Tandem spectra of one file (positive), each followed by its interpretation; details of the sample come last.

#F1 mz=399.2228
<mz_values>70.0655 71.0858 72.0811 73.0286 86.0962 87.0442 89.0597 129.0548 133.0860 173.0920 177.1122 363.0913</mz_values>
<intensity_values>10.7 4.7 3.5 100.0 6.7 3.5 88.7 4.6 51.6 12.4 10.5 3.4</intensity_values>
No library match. Formula candidates: C18H31N4O6+ (score 0.29, explains 90%). Fragments with one fitting formula: 173.0920 C7H13N2O3+, 133.0860 C6H13O3+, 89.0597 C4H9O2+, 86.0962 C5H12N+, 73.0286 C3H5O2+, 70.0655 C4H8N+. Commonly read as 133.0860 (polyethylene glycol unit), 89.0597 (polyethylene glycol unit), though other structures fit. Observed at 40 s.

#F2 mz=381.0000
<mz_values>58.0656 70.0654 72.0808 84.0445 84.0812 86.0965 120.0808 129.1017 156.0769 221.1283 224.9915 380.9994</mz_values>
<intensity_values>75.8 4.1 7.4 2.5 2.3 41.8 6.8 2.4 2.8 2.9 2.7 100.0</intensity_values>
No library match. Formula candidates: C14H14BrN4O2S+ (score 0.17, explains 77%). Fragments with one fitting formula: 120.0808 C8H10N+, 86.0965 C5H12N+, 72.0808 C4H10N+, 70.0654 C4H8N+, 58.0656 C3H8N+. Commonly read as 86.0965 (leucine or isoleucine immonium), though other structures fit. Observed at 40 s.

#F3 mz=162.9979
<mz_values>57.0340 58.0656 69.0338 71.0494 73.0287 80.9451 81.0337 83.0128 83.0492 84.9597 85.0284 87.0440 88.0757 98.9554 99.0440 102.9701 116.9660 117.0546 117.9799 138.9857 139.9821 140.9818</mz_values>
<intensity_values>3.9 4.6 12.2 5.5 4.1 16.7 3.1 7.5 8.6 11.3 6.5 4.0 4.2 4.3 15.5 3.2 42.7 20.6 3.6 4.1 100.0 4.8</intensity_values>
Reads as inorganic or metal-containing ion. This scan alone may not settle the call. Observed at 41 s.

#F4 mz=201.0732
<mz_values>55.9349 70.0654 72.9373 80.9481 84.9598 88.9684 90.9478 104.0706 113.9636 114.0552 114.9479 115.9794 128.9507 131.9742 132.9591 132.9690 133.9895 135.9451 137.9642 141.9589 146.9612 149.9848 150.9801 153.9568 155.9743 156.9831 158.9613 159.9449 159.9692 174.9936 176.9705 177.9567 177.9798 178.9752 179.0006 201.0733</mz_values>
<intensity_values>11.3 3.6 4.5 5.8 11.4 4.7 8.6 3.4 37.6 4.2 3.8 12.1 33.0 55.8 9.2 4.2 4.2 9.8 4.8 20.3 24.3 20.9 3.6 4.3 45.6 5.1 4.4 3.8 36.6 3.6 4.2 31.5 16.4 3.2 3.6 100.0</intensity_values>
Reads as inorganic or metal-containing ion. Observed at 41 s.

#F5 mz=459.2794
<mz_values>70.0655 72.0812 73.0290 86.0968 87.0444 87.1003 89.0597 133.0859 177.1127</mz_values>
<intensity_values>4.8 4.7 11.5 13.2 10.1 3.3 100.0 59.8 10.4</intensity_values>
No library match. No confident formula. Fragments with one fitting formula: 133.0859 C6H13O3+, 89.0597 C4H9O2+, 87.0444 C4H7O2+, 86.0968 C5H12N+, 73.0290 C3H5O2+. Commonly read as 133.0859 (polyethylene glycol unit), 89.0597 (polyethylene glycol unit), though other structures fit. Observed at 42 s.

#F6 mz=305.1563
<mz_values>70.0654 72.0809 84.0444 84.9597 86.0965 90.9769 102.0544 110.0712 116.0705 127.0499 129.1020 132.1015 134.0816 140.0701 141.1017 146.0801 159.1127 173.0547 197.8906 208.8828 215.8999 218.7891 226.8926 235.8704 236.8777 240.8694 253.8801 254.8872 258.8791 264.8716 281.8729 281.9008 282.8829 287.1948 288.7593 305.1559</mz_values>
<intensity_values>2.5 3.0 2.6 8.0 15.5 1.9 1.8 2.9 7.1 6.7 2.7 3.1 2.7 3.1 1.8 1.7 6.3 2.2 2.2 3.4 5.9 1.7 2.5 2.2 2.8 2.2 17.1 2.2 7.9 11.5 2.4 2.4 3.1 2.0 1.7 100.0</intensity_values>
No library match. No confident formula. Fragments with one fitting formula: 129.1020 C6H13N2O+, 127.0499 C5H7N2O2+, 110.0712 C5H8N3+, 102.0544 C4H8NO2+, 86.0965 C5H12N+, 84.0444 C4H6NO+, 72.0809 C4H10N+, 70.0654 C4H8N+. Commonly read as 110.0712 (histidine immonium), 86.0965 (leucine or isoleucine immonium), 84.0444 (glutamate or glutamine fragment), though other structures fit. Observed at 42 s.

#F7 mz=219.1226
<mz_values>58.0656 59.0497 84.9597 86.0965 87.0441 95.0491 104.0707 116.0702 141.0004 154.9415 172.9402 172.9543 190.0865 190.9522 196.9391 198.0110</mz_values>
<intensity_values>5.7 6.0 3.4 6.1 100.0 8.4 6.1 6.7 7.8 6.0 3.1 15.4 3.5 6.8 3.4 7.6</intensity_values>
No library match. Formula candidates: C10H19O5+ (score 0.12, explains 29%). Fragments with one fitting formula: 87.0441 C4H7O2+, 86.0965 C5H12N+, 59.0497 C3H7O+, 58.0656 C3H8N+. Observed at 42 s.

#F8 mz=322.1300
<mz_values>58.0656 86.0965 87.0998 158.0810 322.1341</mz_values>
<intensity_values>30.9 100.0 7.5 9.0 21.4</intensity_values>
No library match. Formula candidates: C13H24NO6S+ (score 0.10, explains 77%). Fragments with one fitting formula: 158.0810 C7H12NO3+, 86.0965 C5H12N+, 58.0656 C3H8N+. Commonly read as 86.0965 (leucine or isoleucine immonium), though other structures fit. Observed at 43 s.

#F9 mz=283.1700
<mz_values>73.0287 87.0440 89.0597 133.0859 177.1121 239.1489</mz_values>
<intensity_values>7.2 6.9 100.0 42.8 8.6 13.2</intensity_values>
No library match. No confident formula. Fragments with one fitting formula: 133.0859 C6H13O3+, 89.0597 C4H9O2+, 87.0440 C4H7O2+, 73.0287 C3H5O2+. Commonly read as 133.0859 (polyethylene glycol unit), 89.0597 (polyethylene glycol unit), though other structures fit. Observed at 43 s.

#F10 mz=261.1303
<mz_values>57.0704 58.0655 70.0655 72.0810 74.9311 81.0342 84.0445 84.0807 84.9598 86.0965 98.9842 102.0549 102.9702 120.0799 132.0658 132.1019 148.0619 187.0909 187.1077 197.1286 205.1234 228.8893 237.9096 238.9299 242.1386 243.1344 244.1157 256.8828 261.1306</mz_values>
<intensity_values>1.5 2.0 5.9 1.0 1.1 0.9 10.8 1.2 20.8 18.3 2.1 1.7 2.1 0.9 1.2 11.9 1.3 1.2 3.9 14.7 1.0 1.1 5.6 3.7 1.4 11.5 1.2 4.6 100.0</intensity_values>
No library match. No confident formula. Fragments with one fitting formula: 132.1019 C6H14NO2+, 102.0549 C4H8NO2+, 86.0965 C5H12N+, 84.0807 C5H10N+, 58.0655 C3H8N+, 57.0704 C4H9+. Commonly read as 86.0965 (leucine or isoleucine immonium), though other structures fit. Observed at 44 s.

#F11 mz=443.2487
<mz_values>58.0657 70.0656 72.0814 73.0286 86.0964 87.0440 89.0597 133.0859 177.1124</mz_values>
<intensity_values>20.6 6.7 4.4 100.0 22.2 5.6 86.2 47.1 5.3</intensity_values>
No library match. Formula candidates: C20H35N4O7+ (score 0.31, explains 87%). Fragments with one fitting formula: 133.0859 C6H13O3+, 89.0597 C4H9O2+, 87.0440 C4H7O2+, 86.0964 C5H12N+, 73.0286 C3H5O2+, 70.0656 C4H8N+, 58.0657 C3H8N+. Commonly read as 133.0859 (polyethylene glycol unit), 89.0597 (polyethylene glycol unit), 86.0964 (leucine or isoleucine immonium), though other structures fit. Observed at 46 s.

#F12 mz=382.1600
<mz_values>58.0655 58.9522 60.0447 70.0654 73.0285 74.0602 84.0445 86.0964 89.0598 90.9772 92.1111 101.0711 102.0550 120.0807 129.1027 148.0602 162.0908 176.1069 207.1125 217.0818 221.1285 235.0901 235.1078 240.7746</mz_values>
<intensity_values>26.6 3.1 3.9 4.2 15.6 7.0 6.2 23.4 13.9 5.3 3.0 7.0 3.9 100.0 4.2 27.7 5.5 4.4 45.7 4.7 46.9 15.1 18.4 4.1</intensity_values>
[M+H]+ of C17H23N3O7; a weak lead is Ser-Phe-Glu, NC(CO)C(=O)NC(Cc1ccccc1)C(=O)NC(CCC(=O)O)C(=O)O or something close to it. Observed at 47 s.
Structure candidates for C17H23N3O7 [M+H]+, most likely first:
- Ser-Phe-Glu, NC(CO)C(=O)NC(Cc1ccccc1)C(=O)NC(CCC(=O)O)C(=O)O: 0.12
- Phe-Ser-Glu, NC(Cc1ccccc1)C(=O)NC(CO)C(=O)NC(CCC(=O)O)C(=O)O: 0.05
- none of these: 0.83
Peaks:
- 235.1078: C12H15N2O3+
- 221.1285: C12H17N2O2+
- 217.0818: C8H13N2O5+
- 207.1125: C11H15N2O2+
- 176.1069: C11H14NO+
- 162.0908: C10H12NO+
- 148.0602: C5H10NO4+
- 129.1027: C6H13N2O+
- 120.0807: C8H10N+
- 101.0711: C4H9N2O+
- 89.0598: C4H9O2+
- 86.0964: C5H12N+
- 84.0445: C4H6NO+
- 74.0602: C3H8NO+
- 73.0285: C3H5O2+
- 70.0654: C4H8N+
- 58.0655: C3H8N+

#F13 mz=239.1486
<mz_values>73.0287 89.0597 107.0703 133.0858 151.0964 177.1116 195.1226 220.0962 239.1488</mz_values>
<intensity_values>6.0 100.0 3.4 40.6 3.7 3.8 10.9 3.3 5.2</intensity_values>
[M+H]+ of C10H22O6, probably pentaethylene glycol, OCCOCCOCCOCCOCCO. Observed at 47 s.
Structure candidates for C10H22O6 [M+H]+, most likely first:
- pentaethylene glycol, OCCOCCOCCOCCOCCO: 0.87
- none of these: 0.13
Peaks:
- 239.1488: precursor
- 195.1226: C8H19O5+ loss of C2H4O
- 133.0858: C6H13O3+ (*CCOCCOCCO)
- 89.0597: C4H9O2+ (*CCOCCO)
- 73.0287: C3H5O2+

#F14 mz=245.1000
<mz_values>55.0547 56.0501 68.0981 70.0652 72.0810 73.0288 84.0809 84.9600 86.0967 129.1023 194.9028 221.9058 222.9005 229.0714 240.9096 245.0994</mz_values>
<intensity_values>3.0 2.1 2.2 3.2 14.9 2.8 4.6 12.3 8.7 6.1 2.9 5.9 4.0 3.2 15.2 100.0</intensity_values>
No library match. No confident formula. Fragments with one fitting formula: 129.1023 C6H13N2O+, 86.0967 C5H12N+, 84.0809 C5H10N+, 73.0288 C3H5O2+, 72.0810 C4H10N+, 70.0652 C4H8N+, 56.0501 C3H6N+, 55.0547 C4H7+. Commonly read as 86.0967 (leucine or isoleucine immonium), 84.0809 (lysine or pipecolate immonium), 70.0652 (proline immonium), though other structures fit. Observed at 47 s.

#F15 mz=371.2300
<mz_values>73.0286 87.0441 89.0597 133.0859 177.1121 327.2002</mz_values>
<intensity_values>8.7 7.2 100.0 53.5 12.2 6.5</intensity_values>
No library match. No confident formula. Fragments with one fitting formula: 133.0859 C6H13O3+, 89.0597 C4H9O2+, 87.0441 C4H7O2+, 73.0286 C3H5O2+. Commonly read as 133.0859 (polyethylene glycol unit), 89.0597 (polyethylene glycol unit), though other structures fit. Observed at 49 s.

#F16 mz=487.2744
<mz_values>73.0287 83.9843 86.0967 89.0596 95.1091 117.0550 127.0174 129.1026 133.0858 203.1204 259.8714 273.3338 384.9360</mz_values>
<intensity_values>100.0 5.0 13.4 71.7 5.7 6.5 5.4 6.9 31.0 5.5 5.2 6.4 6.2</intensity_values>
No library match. No confident formula. Fragments with one fitting formula: 133.0858 C6H13O3+, 129.1026 C6H13N2O+, 117.0550 C5H9O3+, 89.0596 C4H9O2+, 86.0967 C5H12N+, 73.0287 C3H5O2+. Commonly read as 133.0858 (polyethylene glycol unit), 89.0596 (polyethylene glycol unit), though other structures fit. Observed at 51 s.

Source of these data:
Source given for the study: environmental samples
Acquired on: Q Exactive
Preparation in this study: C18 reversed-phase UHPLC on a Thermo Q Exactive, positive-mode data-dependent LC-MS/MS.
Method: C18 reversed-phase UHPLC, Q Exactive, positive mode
Title: EMP 500 Metabolomics
Keywords: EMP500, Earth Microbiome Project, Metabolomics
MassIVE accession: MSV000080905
